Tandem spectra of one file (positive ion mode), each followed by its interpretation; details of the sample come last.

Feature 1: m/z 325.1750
# MAIN PEAKS (above 15% of base peak)
164.0706 [C9H10NO2+] 182.0811 [C9H12NO3+]
# OTHER PEAKS (below 15%)
126.0913 [C7H12NO+] 136.0756 [C8H10NO+] 163.0390 [C9H7O3+] 165.0741 183.0846
Identity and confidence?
Best ion formula, uncertain: C16H25N2O5+. This spectrum alone may not be enough to confirm it. Eluted at 2.6 min.

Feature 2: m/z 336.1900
# MAIN PEAKS (above 15% of base peak)
81.0700 [C6H9+] 83.0493 [C5H7O+] 86.0965 [C5H12N+] 89.0598 93.0698 [C7H9+] 95.0856 [C7H11+] 105.0698 [C8H9+] 107.0857 [C8H11+] 109.1013 [C8H13+] 119.0856 [C9H11+] 120.0809 [C8H10N+] 121.1012 124.0758 [C7H10NO+] 126.0914 [C7H12NO+] 133.1007 143.1180 [C7H15N2O+] 145.1013 [C11H13+] 147.1169 [C11H15+] 166.0863 [C9H12NO2+] 170.0814 [C8H12NO3+] 171.1136 [C8H15N2O2+] 194.0806 [C10H12NO3+] 194.1180 [C11H16NO2+] 210.1121 [C11H16NO3+] 219.1478 [C13H19N2O+] 271.2036 273.1572 295.1638 [C15H23N2O4+] 303.1693 317.2096 319.1582
# OTHER PEAKS (below 15%)
94.0651 [C6H8N+] 148.0751 [C9H10NO+] 159.1171 [C12H15+] 161.0959 [C11H13O+] 291.1694 [C16H23N2O3+]
Annotation?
C17H26N3O4+; most likely C17H25N3O4 as [M+H]+. No structure assigned. A better scan would help confirm this. Eluted at 2.5 min.
Structure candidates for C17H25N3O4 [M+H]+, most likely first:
  Gly-Leu-Phe, CC(C)CC(NC(=O)CN)C(=O)NC(Cc1ccccc1)C(=O)O (21%)
  Gly-Phe-Leu, CC(C)CC(NC(=O)C(Cc1ccccc1)NC(=O)CN)C(=O)O (4%)
  Gly-Phe-Ile, CCC(C)C(NC(=O)C(Cc1ccccc1)NC(=O)CN)C(=O)O (3%)
  Gly-Ile-Phe, CCC(C)C(NC(=O)CN)C(=O)NC(Cc1ccccc1)C(=O)O (3%)
  not listed (69%)

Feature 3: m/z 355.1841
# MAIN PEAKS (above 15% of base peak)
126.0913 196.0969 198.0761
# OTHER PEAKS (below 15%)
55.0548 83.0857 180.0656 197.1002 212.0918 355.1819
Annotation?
Fragments with one fitting formula: 83.0857 C6H11+. Ranked ion formulas (unconfirmed): C17H27N2O6+ (score 0.34, explains 90%). Eluted at 2.6 min.

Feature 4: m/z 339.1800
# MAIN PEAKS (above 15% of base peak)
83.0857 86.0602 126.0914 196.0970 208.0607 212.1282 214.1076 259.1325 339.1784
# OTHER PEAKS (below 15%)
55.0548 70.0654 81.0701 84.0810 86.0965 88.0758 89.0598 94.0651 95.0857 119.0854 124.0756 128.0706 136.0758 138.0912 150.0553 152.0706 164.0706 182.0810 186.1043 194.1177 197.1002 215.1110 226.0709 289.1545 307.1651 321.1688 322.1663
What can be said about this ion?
Fragments with one fitting formula: 95.0857 C7H11+, 89.0598 C4H9O2+, 88.0758 C4H10NO+, 86.0965 C5H12N+, 86.0602 C4H8NO+, 84.0810 C5H10N+, 83.0857 C6H11+, 81.0701 C6H9+, 70.0654 C4H8N+, 55.0548 C4H7+. Ranked ion formulas (unconfirmed): C12H28N4O5P+ (score 0.28, explains 96%). Eluted at 2.5 min.

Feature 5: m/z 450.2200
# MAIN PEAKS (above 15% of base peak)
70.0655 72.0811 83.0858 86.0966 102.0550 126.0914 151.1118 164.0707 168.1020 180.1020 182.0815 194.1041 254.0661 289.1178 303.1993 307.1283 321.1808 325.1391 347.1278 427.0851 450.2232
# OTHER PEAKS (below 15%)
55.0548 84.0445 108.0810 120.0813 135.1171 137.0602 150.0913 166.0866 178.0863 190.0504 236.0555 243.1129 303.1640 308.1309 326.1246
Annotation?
Fragments with one fitting formula: 135.1171 C10H15+, 120.0813 C8H10N+, 108.0810 C7H10N+, 102.0550 C4H8NO2+, 86.0966 C5H12N+, 84.0445 C4H6NO+, 83.0858 C6H11+, 72.0811 C4H10N+, 70.0655 C4H8N+, 55.0548 C4H7+. Eluted at 2.6 min.

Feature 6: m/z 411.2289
# MAIN PEAKS (above 15% of base peak)
107.0492 [C7H7O+] 138.0914 [C8H12NO+] 168.1020 [C9H14NO2+] 180.1020 [C10H14NO2+] 274.1436 [C16H20NO3+]
# OTHER PEAKS (below 15%)
86.0966 [C5H12N+] 108.0808 [C7H10N+] 139.0948 181.1057 214.1232 [C14H16NO+] 275.1471 305.1852 [C17H25N2O3+]
What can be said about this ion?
C24H31N2O4+; most likely C24H30N2O4 as [M+H]+. No structure assigned. A better scan would help confirm this. Eluted at 2.6 min.

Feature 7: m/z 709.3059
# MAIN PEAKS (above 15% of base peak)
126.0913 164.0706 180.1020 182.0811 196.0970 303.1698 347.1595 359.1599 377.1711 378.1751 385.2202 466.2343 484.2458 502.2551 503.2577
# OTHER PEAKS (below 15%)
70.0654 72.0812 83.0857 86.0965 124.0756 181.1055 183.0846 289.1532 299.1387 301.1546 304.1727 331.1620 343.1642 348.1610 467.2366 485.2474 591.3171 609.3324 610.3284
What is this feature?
Fragments with one fitting formula: 86.0965 C5H12N+, 83.0857 C6H11+, 72.0812 C4H10N+, 70.0654 C4H8N+. Eluted at 2.6 min.

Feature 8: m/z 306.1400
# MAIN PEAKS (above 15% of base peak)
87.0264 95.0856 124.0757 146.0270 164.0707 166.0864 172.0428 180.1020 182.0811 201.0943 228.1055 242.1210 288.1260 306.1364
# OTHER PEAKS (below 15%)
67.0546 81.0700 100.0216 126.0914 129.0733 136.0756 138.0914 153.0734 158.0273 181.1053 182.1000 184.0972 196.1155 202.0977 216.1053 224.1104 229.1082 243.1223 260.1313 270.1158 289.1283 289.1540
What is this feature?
Fragments with one fitting formula: 95.0856 C7H11+, 81.0700 C6H9+, 67.0546 C5H7+. Eluted at 2.6 min.

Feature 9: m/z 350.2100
# MAIN PEAKS (above 15% of base peak)
81.0701 [C6H9+] 86.0966 [C5H12N+] 105.0699 [C8H9+] 107.0856 [C8H11+] 120.0808 [C8H10N+] 147.1168 [C11H15+] 157.1337 [C8H17N2O+] 166.0863 [C9H12NO2+] 185.1287 [C9H17N2O2+] 313.2157 331.2266
# OTHER PEAKS (below 15%)
91.0541 [C7H7+] 93.0699 [C7H9+] 95.0856 [C7H11+] 109.1013 [C8H13+] 119.0856 [C9H11+] 121.1012 131.0854 [C10H11+] 133.1013 135.1169 [C10H15+] 145.1011 [C11H13+] 148.1203 157.1012 [C12H13+] 158.1374 159.1169 [C12H15+] 171.1170 [C13H15+] 173.1328 [C13H17+] 175.1116 [C12H15O+] 193.1222 [C12H17O2+] 251.1803 253.1952 267.1741 269.1899 295.2052 331.1897 [C18H25N3O3+•] 332.2293
Annotation?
C18H28N3O4+; most likely C18H27N3O4 as [M+H]+. No structure assigned. Eluted at 2.5 min.

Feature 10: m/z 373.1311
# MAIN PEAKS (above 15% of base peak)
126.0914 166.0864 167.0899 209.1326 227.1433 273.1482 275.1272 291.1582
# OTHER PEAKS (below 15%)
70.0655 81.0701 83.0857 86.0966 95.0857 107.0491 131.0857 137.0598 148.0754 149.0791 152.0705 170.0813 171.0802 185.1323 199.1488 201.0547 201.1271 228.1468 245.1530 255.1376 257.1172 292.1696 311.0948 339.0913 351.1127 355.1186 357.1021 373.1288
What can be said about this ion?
Fragments with one fitting formula: 131.0857 C10H11+, 95.0857 C7H11+, 86.0966 C5H12N+, 83.0857 C6H11+, 81.0701 C6H9+, 70.0655 C4H8N+. Ranked ion formulas (unconfirmed): C18H21N4O3S+ (score 0.11, explains 93%). Eluted at 2.5 min.

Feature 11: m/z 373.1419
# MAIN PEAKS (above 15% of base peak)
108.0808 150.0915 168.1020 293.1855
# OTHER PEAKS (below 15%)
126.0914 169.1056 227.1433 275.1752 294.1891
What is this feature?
Precursor loses SO3 to 293.1855. Fragments with one fitting formula: 108.0808 C7H10N+. Ranked ion formulas (unconfirmed): C16H25N2O6S+ (score 0.11, explains 84%). Eluted at 2.6 min.

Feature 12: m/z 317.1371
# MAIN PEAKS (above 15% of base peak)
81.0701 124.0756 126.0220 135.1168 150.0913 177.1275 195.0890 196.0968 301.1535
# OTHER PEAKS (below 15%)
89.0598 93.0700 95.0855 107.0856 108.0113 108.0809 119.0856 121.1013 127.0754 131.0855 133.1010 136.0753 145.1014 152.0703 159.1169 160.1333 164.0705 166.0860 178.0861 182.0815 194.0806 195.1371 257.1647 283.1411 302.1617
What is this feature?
The ion is C18H21O5+. A better scan would help confirm this. Much of the strong signal is not assigned to this ion. Eluted at 2.5 min.

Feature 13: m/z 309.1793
# MAIN PEAKS (above 15% of base peak)
83.0857 [C6H11+] 126.0913 [C7H12NO+] 166.0863 [C9H12NO2+] 291.1697 [C14H24N2NaO3+]
# OTHER PEAKS (below 15%)
55.0548 [C4H7+] 127.0948 219.1381 [C14H19O2+] 292.1744 309.1800 [C14H26N2NaO4+ precursor]
Annotation?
Best ion formula, uncertain: C14H26N2NaO4+. This spectrum alone may not be enough to confirm it. Eluted at 2.6 min.

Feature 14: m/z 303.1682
# MAIN PEAKS (above 15% of base peak)
124.0757 [C7H10NO+] 180.1019 [C10H14NO2+]
# OTHER PEAKS (below 15%)
181.1054 303.1693 [C17H23N2O3+ precursor]
What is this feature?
Best ion formula, uncertain: C17H23N2O3+. Eluted at 2.6 min.

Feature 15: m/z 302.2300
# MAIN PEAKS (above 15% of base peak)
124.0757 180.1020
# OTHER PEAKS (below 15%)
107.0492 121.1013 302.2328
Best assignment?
C16H32NO4+; most likely C16H31NO4 as [M+H]+. No structure assigned. Much of the strong signal is not assigned to this ion. Eluted at 2.6 min.

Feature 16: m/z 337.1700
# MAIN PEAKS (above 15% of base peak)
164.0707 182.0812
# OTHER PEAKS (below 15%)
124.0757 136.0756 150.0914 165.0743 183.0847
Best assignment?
Ranked ion formulas (unconfirmed): C12H25N4O7+ (score 0.12, explains 97%). Eluted at 2.6 min.

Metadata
Source: Rattus norvegicus
Instrument: Q Exactive
Sample: material: feces
Dataset: ONR RatStudy
Keywords: Sleep Deprivation
Repository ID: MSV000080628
